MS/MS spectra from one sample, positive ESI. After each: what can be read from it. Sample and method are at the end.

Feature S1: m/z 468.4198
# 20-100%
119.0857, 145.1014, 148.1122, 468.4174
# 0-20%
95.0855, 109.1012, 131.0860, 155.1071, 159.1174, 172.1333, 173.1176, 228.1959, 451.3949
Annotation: Ranked ion formulas (unconfirmed): C32H54NO+ (77% of fragment height). The first would be C32H53NO as [M+H]+. Assuming C32H54NO+: peaks explained: 148.1122 C10H14N+, 145.1014 C11H13+, 119.0857 C9H11+. Retention time: 710 s.

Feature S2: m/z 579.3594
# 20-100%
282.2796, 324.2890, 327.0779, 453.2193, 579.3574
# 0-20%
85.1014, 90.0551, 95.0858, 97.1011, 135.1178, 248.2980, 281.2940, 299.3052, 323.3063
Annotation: Ion C36H52O4P+, likely [M+H]+ of C36H51O4P; structure open. A better scan would help confirm this. Estimated probability 0.90. Retention time: 710 s.

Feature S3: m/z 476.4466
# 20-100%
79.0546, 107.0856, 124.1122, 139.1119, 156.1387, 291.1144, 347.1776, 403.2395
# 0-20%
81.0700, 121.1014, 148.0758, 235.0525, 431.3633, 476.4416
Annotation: By mass alone: 124.1122 C8H14N+, 107.0856 C8H11+, 79.0546 C6H7+. Ranked ion formulas (unconfirmed): C31H58NO2+ (68% of fragment height). Retention time: 712 s.

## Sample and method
Acquired on: Q-Exactive
Run type: blank
Method: Q-Exactive LC-MS/MS
Study: DOM Scripps Pier - 02162016
